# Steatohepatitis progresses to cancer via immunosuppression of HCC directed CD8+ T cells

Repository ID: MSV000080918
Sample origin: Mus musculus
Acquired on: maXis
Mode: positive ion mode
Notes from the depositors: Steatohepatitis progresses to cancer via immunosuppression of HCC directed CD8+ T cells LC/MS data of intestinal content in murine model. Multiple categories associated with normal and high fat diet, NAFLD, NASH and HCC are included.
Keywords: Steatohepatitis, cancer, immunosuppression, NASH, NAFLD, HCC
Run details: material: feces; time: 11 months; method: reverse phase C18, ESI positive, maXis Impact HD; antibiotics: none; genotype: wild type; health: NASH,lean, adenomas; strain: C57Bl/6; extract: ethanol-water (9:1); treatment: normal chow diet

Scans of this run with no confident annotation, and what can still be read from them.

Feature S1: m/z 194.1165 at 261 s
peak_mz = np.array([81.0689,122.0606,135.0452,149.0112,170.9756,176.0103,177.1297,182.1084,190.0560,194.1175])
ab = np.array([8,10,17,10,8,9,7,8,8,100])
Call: Tentative composition C11H16NO2+.

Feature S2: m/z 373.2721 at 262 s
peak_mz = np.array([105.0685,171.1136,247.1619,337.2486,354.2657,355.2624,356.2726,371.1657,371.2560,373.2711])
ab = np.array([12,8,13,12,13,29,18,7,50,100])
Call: Tentative composition C24H37O3+.

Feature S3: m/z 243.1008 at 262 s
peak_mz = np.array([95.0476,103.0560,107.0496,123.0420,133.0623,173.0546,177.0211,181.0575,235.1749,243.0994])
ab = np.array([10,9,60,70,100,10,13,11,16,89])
ion = ["C6H7O+","","C7H7O+","C7H7O2+","C9H9O+","","","","","precursor"]
Call: C15H15O3+; most likely C15H14O3 as [M+H]+. No structure assigned.
Candidates for C15H14O3 [M+H]+, with the chance of each: Equol, Oc1ccc(C2COc3cc(O)ccc3C2)cc1, p=0.10; 7,4'-Dihydroxyflavan, Oc1ccc(C2CCc3ccc(O)cc3O2)cc1, p=0.06; 2-[(4-hydroxyphenyl)methyl]-2,3-dihydro-1-benzofuran-6-ol, Oc1ccc(CC2Cc3ccc(O)cc3O2)cc1, p=0.03; other, p=0.81

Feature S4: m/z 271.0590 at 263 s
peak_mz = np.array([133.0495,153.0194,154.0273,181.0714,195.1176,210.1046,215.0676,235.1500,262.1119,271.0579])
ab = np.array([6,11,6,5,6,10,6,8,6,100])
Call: Tentative composition C15H11O5+.

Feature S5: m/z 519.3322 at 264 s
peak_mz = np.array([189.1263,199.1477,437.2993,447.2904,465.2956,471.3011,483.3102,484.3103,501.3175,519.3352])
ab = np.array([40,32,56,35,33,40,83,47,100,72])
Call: Precursor loses H2O to 501.3175, 2 H2O to 483.3102, 3 H2O to 465.2956.

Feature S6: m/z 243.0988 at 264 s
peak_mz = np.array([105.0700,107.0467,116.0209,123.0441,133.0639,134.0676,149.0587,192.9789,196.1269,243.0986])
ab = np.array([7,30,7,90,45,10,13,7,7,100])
ion = ["C8H9+","C7H7O+","","C7H7O2+","C9H9O+","","C9H9O2+ (loss of C6H6O)","","","precursor"]
Call: C15H15O3+; most likely C15H14O3 as [M+H]+. No structure assigned. This scan alone may not settle the call.
Candidates for C15H14O3 [M+H]+, with the chance of each: Equol, Oc1ccc(C2COc3cc(O)ccc3C2)cc1, p=0.18; 4-(3,4-dihydro-2H-chromen-3-yl)benzene-1,3-diol, Oc1ccc(C2COc3ccccc3C2)c(O)c1, p=0.07; 2-(3-hydroxyphenyl)-3,4-dihydro-2H-chromen-7-ol, Oc1cccc(C2CCc3ccc(O)cc3O2)c1, p=0.03; other, p=0.72

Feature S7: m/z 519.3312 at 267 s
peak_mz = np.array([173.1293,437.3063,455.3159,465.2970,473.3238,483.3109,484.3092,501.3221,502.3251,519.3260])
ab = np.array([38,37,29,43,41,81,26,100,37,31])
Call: Precursor loses H2O to 501.3221, 2 H2O to 483.3109, CH2O2 to 473.3238, 3 H2O to 465.2970.

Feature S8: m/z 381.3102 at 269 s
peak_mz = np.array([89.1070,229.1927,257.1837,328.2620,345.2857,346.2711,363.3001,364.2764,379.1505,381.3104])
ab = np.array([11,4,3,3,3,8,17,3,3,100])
ion = ["C4H13N2+","","C13H25N2O3+","C22H34NO+ (loss of 2 H2O + NH3)","C22H37N2O+ (loss of 2 H2O)","C22H36NO2+ (loss of H2O + NH3)","C22H39N2O2+ (loss of H2O)","","","precursor"]
Call: Tentative composition C22H41N2O3+. This scan alone may not settle the call.

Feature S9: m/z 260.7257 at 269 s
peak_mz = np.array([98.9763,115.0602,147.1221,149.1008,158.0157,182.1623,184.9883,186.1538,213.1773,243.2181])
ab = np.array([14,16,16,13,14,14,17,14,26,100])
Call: Not annotated.

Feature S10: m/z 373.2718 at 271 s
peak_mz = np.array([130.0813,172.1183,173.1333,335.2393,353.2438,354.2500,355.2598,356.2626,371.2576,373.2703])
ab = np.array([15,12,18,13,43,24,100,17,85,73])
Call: Ion formula C24H37O3+; adduct and structure open.

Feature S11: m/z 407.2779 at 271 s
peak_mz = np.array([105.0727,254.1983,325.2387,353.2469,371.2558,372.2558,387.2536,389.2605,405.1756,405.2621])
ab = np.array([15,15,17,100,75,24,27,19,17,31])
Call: Ion formula C24H39O5+; adduct and structure open.

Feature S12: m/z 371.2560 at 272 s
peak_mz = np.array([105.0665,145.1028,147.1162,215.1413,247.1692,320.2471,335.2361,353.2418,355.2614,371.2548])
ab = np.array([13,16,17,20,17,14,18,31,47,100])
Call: Tentative composition C24H35O3+.

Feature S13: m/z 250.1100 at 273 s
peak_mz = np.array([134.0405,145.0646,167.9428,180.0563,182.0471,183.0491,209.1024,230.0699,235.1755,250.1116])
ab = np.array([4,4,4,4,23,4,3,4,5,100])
ion = ["","","","C8H10N3S+ (loss of C3H6N2)","C6H8N5S+ (loss of C5H8)","","","","","precursor"]
Call: Tentatively N-(3-methylbut-2-enyl)-2-methylsulfanyl-7H-purin-6-amine, CSc1nc(NCC=C(C)C)c2[nH]cnc2n1 (C11H15N5S, [M+H]+). This scan alone may not settle the call.
Candidates for C11H15N5S [M+H]+, with the chance of each: N-(3-methylbut-2-enyl)-2-methylsulfanyl-7H-purin-6-amine, CSc1nc(NCC=C(C)C)c2[nH]cnc2n1, p=0.54; other, p=0.46

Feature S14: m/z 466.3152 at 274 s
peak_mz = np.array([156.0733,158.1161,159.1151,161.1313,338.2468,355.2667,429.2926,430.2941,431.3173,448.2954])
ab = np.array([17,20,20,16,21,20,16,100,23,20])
ion = ["","C8H16NO2+","C12H15+","C12H17+","C23H32NO+","","","C26H40NO4+ (loss of 2 H2O)","",""]
Call: Tentative composition C26H44NO6+.

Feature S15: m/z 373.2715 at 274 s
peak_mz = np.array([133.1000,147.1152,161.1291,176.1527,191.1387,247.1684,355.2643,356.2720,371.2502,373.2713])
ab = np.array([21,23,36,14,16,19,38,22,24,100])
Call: Unassigned.

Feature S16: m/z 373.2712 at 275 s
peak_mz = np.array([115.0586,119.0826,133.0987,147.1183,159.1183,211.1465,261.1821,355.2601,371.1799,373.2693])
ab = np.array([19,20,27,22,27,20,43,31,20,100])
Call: Ion formula C24H37O3+; adduct and structure open.

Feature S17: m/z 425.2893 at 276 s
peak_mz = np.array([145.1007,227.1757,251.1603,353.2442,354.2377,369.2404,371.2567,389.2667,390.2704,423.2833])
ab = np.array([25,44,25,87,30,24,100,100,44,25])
ion = ["C11H13+","C17H23+","C15H23O3+","C24H33O2+ (loss of H8O4)","","","C24H35O3+ (loss of 3 H2O)","C24H37O4+ (loss of 2 H2O)","",""]
Call: Tentative composition C24H41O6+. Likely class: Steroids and steroid derivatives.

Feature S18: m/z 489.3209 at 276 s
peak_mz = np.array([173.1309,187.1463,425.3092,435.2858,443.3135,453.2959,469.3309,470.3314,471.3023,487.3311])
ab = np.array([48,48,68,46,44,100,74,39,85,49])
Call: Precursor loses 2 H2O to 453.2959, CH2O2 to 443.3135, 3 H2O to 435.2858.

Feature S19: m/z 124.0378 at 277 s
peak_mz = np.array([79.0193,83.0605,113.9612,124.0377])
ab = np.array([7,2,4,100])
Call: Ion formula C6H6NO2+; adduct and structure open. This scan alone may not settle the call.

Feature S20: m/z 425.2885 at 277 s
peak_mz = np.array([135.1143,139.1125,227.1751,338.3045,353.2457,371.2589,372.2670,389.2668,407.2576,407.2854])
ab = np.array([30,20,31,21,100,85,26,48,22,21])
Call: Tentative composition C24H41O6+.

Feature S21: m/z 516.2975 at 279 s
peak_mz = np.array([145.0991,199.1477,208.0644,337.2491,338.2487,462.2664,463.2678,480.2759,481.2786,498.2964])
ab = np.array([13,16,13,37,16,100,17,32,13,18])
ion = ["C11H13+","C15H19+","","C24H33O+","","C26H40NO4S+ (loss of 3 H2O)","","C26H42NO5S+ (loss of 2 H2O)","",""]
Call: [M+H]+ of C26H45NO7S; probably Taurocholic acid, CC(CCC(=O)NCCS(=O)(=O)O)C1CCC2C3C(O)CC4CC(O)CCC4(C)C3CC(O)C12C or a near isomer. Likely class: Steroids and steroid derivatives.
Candidates for C26H45NO7S [M+H]+, with the chance of each: Taurocholic acid, CC(CCC(=O)NCCS(=O)(=O)O)C1CCC2C3C(O)CC4CC(O)CCC4(C)C3CC(O)C12C, p=0.17; CC(CCC(=O)NCCS(=O)(=O)O)C1CCC2C3(O)CCC4CC(O)CCC4(C)C3CC(O)C12C, p=0.09; taurohyocholic acid, CC(CCC(=O)NCCS(=O)(=O)O)C1CCC2C3C(O)C(O)C4CC(O)CCC4(C)C3CCC12C, p=0.06; CC(CCC(=O)NCCS(=O)(=O)O)C1CCC2(O)C3C(O)CC4CC(O)CCC4(C)C3CCC12C, p=0.03; CC(CCC(=O)NCCS(=O)(=O)O)C1CCC2C3C(O)CC4CC(O)CCC4(C)C3C(O)CC12C, p=0.03; other, p=0.62

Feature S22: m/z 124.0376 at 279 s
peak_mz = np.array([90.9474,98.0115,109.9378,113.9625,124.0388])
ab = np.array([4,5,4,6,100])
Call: Ion formula C6H6NO2+; adduct and structure open. This scan alone may not settle the call.

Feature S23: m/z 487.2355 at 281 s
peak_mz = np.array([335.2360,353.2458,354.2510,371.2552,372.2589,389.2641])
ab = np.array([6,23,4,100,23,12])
ion = ["C21H35OS+","C21H37O2S+","","C21H39O3S+","","C24H37O4+ (loss of H2O4S)"]
Call: C24H39O8S+; most likely C24H38O8S as [M+H]+. No structure assigned. Likely class: Steroids and steroid derivatives.
Candidates for C24H38O8S [M+H]+, with the chance of each: CC(CCC(=O)O)C1CCC2C3C(OS(=O)(=O)O)CC4CC(=O)CCC4(C)C3CC(O)C12C, p=0.32; CC(CCC(=O)O)C1CCC2C3C(O)CC4CC(=O)CCC4(C)C3CC(OS(=O)(=O)O)C12C (in silico), p=0.04; CC(CCC(=O)O)C1CCC2C3C(O)C=C4CC(OS(=O)(=O)O)CCC4(C)C3CC(O)C12C (in silico), p=0.03; other, p=0.61

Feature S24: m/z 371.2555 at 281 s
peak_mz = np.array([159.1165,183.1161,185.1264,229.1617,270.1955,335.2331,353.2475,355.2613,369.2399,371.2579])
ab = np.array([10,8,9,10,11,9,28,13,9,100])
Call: Tentative composition C24H35O3+.

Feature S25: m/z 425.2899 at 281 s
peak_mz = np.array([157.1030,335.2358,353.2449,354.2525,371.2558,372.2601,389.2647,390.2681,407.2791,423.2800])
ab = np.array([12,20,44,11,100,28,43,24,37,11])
ion = ["","C24H31O+ (loss of H10O5)","C24H33O2+ (loss of H8O4)","","C24H35O3+ (loss of 3 H2O)","","C24H37O4+ (loss of 2 H2O)","","C24H39O5+ (loss of H2O)",""]
Call: C24H41O6+; most likely C24H40O6 as [M+H]+. No structure assigned. Likely class: Steroids and steroid derivatives.

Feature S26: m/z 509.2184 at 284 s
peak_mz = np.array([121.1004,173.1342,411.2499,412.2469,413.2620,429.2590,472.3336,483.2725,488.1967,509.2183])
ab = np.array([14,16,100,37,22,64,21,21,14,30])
ion = ["C9H13+","C10H21S+","C24H36NaO4+ (loss of H2O4S)","","C24H38NaO4+ (loss of O4S)","C24H38NaO5+ (loss of SO3)","","","","precursor"]
Call: Tentative composition C24H38NaO8S+.

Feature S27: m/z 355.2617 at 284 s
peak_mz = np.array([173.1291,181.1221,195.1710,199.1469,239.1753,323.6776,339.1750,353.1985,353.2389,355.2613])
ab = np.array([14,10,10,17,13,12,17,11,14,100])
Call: Ion formula C24H35O2+; adduct and structure open. This scan alone may not settle the call.

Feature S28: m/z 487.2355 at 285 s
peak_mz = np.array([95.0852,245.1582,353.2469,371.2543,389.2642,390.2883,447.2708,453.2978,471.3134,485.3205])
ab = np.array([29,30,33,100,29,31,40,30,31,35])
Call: Tentative composition C24H39O8S+. This scan alone may not settle the call. Some main peaks are unassigned, so the spectrum may be mixed.

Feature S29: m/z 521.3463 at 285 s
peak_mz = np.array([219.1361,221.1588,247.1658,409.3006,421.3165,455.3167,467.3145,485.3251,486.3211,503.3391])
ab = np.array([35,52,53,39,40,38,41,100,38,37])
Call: Tentative composition C30H49O7+.

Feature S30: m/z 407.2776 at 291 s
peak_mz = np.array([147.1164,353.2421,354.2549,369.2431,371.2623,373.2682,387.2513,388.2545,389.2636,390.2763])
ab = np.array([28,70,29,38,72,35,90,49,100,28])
ion = ["C11H15+","C24H33O2+ (loss of 3 H2O)","","","","","","","C24H37O4+ (loss of H2O)",""]
Call: C24H39O5+; most likely C24H38O5 as [M+H]+. No structure assigned.

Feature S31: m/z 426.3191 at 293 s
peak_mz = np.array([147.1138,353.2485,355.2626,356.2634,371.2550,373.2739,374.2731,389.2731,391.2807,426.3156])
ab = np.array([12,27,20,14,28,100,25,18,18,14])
ion = ["","","C24H35O2+ (loss of H9NO3)","","","C24H37O3+ (loss of 2 H2O + NH3)","","","C24H39O4+ (loss of H2O + NH3)","precursor"]
Call: Tentatively cholic acid, CC(CCC(=O)O)C1CCC2C3C(O)CC4CC(O)CCC4(C)C3CC(O)C12C or a related isomer (C24H40O5, [M+NH4]+). Likely class: Steroids and steroid derivatives. This scan alone may not settle the call.
Candidates for C24H40O5 [M+NH4]+, with the chance of each: Muricholic acid, CC(CCC(=O)O)C1CCC2C3C(O)C(O)C4CC(O)CCC4(C)C3CCC12C, p=0.23; cholic acid, CC(CCC(=O)O)C1CCC2C3C(O)CC4CC(O)CCC4(C)C3CC(O)C12C, p=0.09; 1beta,3alpha,7alpha-Trihydroxy-5beta-cholan-24-oic Acid, CC(CCC(=O)O)C1CCC2C3C(O)CC4CC(O)CC(O)C4(C)C3CCC12C, p=0.04; 1,3,12-Trihydroxycholan-24-oic acid, CC(CCC(=O)O)C1CCC2C3CCC4CC(O)CC(O)C4(C)C3CC(O)C12C, p=0.04; other, p=0.60

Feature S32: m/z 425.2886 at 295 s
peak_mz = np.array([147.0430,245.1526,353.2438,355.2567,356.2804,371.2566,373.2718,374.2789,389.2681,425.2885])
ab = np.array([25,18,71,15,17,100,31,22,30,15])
ion = ["C9H7O2+","","C24H33O2+ (loss of H8O4)","","","C24H35O3+ (loss of 3 H2O)","","","C24H37O4+ (loss of 2 H2O)","precursor"]
Call: Tentative composition C24H41O6+. Likely class: Steroids and steroid derivatives.

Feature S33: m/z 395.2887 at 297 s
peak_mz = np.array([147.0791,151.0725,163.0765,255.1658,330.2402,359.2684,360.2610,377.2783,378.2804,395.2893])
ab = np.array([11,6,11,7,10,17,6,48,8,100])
ion = ["C10H11O+","C9H11O2+","","C13H23N2O3+","C21H32NO2+ (loss of CH7NO2)","C22H35N2O2+ (loss of 2 H2O)","","C22H37N2O3+ (loss of H2O)","","precursor"]
Call: C22H39N2O4+; most likely C22H38N2O4 as [M+H]+. No structure assigned. This scan alone may not settle the call.

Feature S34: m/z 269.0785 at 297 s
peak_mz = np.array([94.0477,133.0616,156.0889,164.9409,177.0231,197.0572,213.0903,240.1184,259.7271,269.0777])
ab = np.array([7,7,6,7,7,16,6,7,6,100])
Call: Tentatively Formononetin, COc1ccc(-c2coc3cc(O)ccc3c2=O)cc1 or a related isomer (C16H12O4, [M+H]+).
